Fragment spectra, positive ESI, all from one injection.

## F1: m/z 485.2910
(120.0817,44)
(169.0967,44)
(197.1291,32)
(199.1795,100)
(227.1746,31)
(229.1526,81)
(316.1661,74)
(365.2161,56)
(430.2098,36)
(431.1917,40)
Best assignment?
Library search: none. Formula: undetermined. By mass alone: 169.0967 C8H13N2O2+. Retention time: 266 s.

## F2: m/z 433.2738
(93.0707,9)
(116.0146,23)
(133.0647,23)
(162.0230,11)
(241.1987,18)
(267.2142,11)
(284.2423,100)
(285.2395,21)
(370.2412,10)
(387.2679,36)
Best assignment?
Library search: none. Formula: undetermined. Losses from the precursor: CH2O2 to 387.2679. Retention time: 396 s.

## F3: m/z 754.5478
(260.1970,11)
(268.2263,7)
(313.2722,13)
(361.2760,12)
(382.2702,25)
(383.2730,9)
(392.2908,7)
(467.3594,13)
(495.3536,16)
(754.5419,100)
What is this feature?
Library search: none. Formula: undetermined. Retention time: 398 s.

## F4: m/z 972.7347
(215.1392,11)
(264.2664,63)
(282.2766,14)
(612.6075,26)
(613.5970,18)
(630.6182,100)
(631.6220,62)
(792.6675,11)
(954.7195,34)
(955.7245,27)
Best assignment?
C54H102NO13+; most likely C54H101NO13 as [M+H]+. No structure assigned. Retention time: 380 s.
Assigned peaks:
955.7245 = C54H101NO12+•
954.7195 = C54H100NO12+ loss of H2O
792.6675 = C48H90NO7+
630.6182 = C42H80NO2+
612.6075 = C42H78NO+

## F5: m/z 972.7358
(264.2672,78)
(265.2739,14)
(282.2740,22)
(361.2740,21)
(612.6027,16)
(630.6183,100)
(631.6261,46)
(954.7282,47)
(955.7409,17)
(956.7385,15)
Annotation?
Likely the lipid Hex2Cer 42:2;O2 (C54H101NO13, [M+H]+). Retention time: 388 s.
Assigned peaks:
630.6183 = C42H80NO2+
361.2740 = C23H37O3+
264.2672 = C18H34N+

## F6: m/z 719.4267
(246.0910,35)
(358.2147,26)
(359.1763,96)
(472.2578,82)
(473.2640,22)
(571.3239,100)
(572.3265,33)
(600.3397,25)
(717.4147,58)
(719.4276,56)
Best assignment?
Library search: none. Formula: undetermined. Retention time: 268 s.

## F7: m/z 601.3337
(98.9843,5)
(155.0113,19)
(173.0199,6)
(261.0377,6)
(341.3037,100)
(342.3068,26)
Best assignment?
Tentatively the lipid LPI 18:0 (C27H53O12P, [M+H]+). Retention time: 429 s.
Assigned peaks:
341.3037 = C21H41O3+
261.0377 = C13H9O6+
173.0199 = C3H10O6P+
98.9843 = H4O4P+

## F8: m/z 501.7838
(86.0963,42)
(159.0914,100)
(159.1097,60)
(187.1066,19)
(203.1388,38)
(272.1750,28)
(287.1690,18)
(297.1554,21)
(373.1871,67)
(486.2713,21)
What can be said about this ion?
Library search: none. Formula: undetermined. By mass alone: 159.0914 C10H11N2+, 86.0963 C5H12N+. Retention time: 264 s.

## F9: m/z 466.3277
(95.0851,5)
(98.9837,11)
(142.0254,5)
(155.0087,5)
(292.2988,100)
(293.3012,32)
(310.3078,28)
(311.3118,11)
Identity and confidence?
C23H49NO6P+; most likely C23H48NO6P as [M+H]+. No structure assigned. This scan alone may not settle the call. Retention time: 423 s.
Assigned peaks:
292.2988 = C20H38N+
142.0254 = C2H9NO4P+
98.9837 = H4O4P+
95.0851 = C7H11+

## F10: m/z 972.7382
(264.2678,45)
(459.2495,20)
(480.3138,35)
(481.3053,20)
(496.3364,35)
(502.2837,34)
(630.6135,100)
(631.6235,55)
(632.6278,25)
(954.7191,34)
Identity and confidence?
C54H102NO13+; most likely C54H101NO13 as [M+H]+. No structure assigned. This scan alone may not settle the call. Retention time: 413 s.
Assigned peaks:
954.7191 = C54H100NO12+ loss of H2O
630.6135 = C42H80NO2+
502.2837 = C21H44NO12+
496.3364 = C28H48O7+•
480.3138 = C23H46NO9+
459.2495 = C30H35O4+
264.2678 = C18H34N+

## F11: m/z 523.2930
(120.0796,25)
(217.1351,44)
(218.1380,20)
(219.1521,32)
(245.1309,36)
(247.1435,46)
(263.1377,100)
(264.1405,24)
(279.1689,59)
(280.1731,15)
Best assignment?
Best ion formula, uncertain: C26H43N4O5S+. Retention time: 274 s.
Assigned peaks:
279.1689 = C15H23N2O3+
263.1377 = C14H19N2O3+
247.1435 = C14H19N2O2+
219.1521 = C10H23N2OS+
120.0796 = C8H10N+

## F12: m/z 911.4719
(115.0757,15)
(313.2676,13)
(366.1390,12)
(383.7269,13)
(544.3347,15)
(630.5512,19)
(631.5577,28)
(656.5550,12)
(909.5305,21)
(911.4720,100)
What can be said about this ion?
Best ion formula, uncertain: C46H75N2O12S2+. Retention time: 421 s.
Assigned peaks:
911.4720 = C46H75N2O12S2+ precursor
313.2676 = C18H37N2S+
115.0757 = C6H11O2+

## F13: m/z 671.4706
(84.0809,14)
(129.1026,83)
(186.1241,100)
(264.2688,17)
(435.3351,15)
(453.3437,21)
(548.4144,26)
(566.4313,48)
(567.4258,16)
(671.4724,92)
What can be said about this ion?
C33H63N6O8+; most likely C33H62N6O8 as [M+H]+. No structure assigned. Retention time: 360 s.
Assigned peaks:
671.4724 = C33H63N6O8+ precursor
435.3351 = C26H45NO4+•
264.2688 = C18H34N+
186.1241 = C8H16N3O2+
129.1026 = C6H13N2O+
84.0809 = C5H10N+

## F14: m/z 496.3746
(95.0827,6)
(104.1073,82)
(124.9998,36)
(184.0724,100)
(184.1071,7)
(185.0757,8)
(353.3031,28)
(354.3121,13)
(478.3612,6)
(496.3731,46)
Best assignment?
Tentatively the lipid LPC O-17:0 (C25H54NO6P, [M+H]+). Retention time: 429 s.
Assigned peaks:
496.3731 = C25H55NO6P+ precursor
353.3031 = C22H41O3+
124.9998 = C2H6O4P+
104.1073 = C5H14NO+

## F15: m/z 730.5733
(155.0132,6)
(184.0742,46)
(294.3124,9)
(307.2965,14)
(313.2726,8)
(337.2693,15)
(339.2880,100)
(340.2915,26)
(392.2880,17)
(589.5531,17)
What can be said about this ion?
Ion formula C41H81NO7P+; adduct and structure open. This scan alone may not settle the call. Retention time: 406 s.

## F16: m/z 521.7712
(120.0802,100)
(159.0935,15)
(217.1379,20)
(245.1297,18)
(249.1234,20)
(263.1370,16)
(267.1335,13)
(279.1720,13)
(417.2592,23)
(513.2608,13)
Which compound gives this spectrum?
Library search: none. Formula: undetermined. By mass alone: 120.0802 C8H10N+. Retention time: 269 s.

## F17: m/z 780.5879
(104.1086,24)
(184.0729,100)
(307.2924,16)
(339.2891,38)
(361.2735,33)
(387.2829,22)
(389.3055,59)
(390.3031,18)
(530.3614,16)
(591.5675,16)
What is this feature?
Best ion formula, uncertain: C45H83NO7P+. Retention time: 424 s.
Assigned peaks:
591.5675 = C39H75O3+
530.3614 = C28H53NO6P+
389.3055 = C25H41O3+
361.2735 = C23H37O3+
339.2891 = C21H39O3+

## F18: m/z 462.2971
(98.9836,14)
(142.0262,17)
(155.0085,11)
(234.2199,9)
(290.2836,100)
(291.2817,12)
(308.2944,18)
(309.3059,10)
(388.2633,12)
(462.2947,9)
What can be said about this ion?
Tentatively the lipid LPE O-18:3 (C23H44NO6P, [M+H]+). Retention time: 401 s.
Assigned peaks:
462.2947 = C23H45NO6P+ precursor
308.2944 = C20H38NO+
290.2836 = C20H36N+
234.2199 = C16H28N+
142.0262 = C2H9NO4P+
98.9836 = H4O4P+

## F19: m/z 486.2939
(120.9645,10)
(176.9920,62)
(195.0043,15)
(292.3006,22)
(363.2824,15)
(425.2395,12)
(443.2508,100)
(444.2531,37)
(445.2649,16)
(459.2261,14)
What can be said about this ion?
Tentatively the lipid LPE O-18:2 (C23H46NO6P, [M+Na]+). Retention time: 426 s.
Assigned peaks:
443.2508 = C21H41NaO6P+ loss of C2H5N
425.2395 = C21H39NaO5P+ loss of C2H7NO
292.3006 = C20H38N+
176.9920 = C3H7NaO5P+

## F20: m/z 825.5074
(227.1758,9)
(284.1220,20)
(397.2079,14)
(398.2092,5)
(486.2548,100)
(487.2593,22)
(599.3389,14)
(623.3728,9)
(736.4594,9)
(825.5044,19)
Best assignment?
Best ion formula, uncertain: C39H69N8O11+. Retention time: 252 s.
Assigned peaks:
825.5044 = C39H69N8O11+ precursor
736.4594 = C36H62N7O9+ loss of C3H7NO2
486.2548 = C21H36N5O8+
227.1758 = C12H23N2O2+

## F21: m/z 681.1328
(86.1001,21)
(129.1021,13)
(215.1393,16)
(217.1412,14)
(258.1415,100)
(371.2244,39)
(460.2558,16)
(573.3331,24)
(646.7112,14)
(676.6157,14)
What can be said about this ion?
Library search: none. Formula: undetermined. By mass alone: 129.1021 C6H13N2O+. Retention time: 324 s.

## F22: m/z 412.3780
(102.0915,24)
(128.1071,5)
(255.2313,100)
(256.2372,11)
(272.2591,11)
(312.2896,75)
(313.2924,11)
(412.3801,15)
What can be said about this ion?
C25H50NO3+; most likely C25H49NO3 as [M+H]+. No structure assigned. Likely class: Fatty Acyls. Retention time: 428 s.
Assigned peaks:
412.3801 = C25H50NO3+ precursor
312.2896 = C19H38NO2+
272.2591 = C16H34NO2+
255.2313 = C16H31O2+
128.1071 = C7H14NO+
102.0915 = C5H12NO+
Structure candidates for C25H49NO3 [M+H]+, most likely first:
CCCCCCCCCCCCCC(=O)OCCN1C(C)(C)CC(O)CC1(C)C (in silico) 0.18
not listed 0.82

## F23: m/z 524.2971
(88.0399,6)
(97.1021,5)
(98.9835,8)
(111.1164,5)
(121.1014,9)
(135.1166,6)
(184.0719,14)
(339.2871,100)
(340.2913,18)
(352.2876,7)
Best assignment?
Tentatively the lipid LPS 18:1 (C24H46NO9P, [M+H]+). Retention time: 402 s.
Assigned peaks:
339.2871 = C21H39O3+
135.1166 = C10H15+
121.1014 = C9H13+
111.1164 = C8H15+
98.9835 = H4O4P+
88.0399 = C3H6NO2+

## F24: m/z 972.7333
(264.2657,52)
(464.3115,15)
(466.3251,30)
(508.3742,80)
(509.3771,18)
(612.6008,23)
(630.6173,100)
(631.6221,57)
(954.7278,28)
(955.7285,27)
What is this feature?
Likely the lipid Hex2Cer 42:2;O2 (C54H101NO13, [M+H]+). Retention time: 423 s.
Assigned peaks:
955.7285 = C54H101NO12+•
630.6173 = C42H80NO2+
508.3742 = C30H52O6+•
464.3115 = C27H44O6+•

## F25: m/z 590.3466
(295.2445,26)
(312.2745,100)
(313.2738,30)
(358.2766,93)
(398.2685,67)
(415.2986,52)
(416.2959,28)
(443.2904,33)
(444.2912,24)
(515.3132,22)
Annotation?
C28H52N3O8S+; most likely C28H51N3O8S as [M+H]+. No structure assigned. Retention time: 422 s.
Assigned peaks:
515.3132 = C26H47N2O6S+ loss of C2H5NO2
444.2912 = C27H42NO2S+
416.2959 = C26H42NOS+
415.2986 = C22H43N2O3S+
358.2766 = C20H40NO2S+
313.2738 = C19H37O3+
295.2445 = C19H35S+

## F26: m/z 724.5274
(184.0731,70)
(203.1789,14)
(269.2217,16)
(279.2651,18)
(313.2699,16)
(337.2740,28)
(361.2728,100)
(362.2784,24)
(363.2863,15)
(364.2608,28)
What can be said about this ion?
C41H75NO7P+; most likely C41H74NO7P as [M+H]+. No structure assigned. Retention time: 404 s.
Assigned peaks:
361.2728 = C23H37O3+
337.2740 = C21H37O3+
203.1789 = C15H23+

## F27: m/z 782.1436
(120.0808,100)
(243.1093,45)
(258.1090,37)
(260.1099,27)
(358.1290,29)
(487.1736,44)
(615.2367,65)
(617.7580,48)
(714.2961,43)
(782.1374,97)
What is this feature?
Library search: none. Formula: undetermined. By mass alone: 120.0808 C8H10N+. Retention time: 303 s.

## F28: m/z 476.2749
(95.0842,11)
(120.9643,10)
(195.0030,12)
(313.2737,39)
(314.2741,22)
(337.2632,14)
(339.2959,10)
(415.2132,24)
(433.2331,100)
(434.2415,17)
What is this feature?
Tentatively the lipid LPE 16:0 (C21H44NO7P, [M+Na]+). Retention time: 405 s.
Assigned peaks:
433.2331 = C19H39NaO7P+ loss of C2H5N
313.2737 = C19H37O3+
195.0030 = C3H9NaO6P+

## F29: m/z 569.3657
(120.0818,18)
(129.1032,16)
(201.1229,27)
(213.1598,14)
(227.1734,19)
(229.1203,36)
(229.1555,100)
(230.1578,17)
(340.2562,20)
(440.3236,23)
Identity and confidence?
Best ion formula, uncertain: C27H49N6O7+. This scan alone may not settle the call. Retention time: 277 s.

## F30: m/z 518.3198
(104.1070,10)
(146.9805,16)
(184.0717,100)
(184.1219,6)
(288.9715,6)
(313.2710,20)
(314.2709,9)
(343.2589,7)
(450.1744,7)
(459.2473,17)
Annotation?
Best ion formula, uncertain: C24H50NNaO7P+. Retention time: 401 s.
Assigned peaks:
459.2473 = C21H41NaO7P+ loss of C3H9N
146.9805 = C2H5NaO4P+
104.1070 = C5H14NO+

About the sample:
Species: Homo sapiens
Mass spectrometer: maXis
Clinical group: cystic fibrosis
Material: sputum
Method: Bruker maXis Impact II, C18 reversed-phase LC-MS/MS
Extract: ethyl acetate and methanol
Study: Longitudinal CF Sputum Samples
Accession: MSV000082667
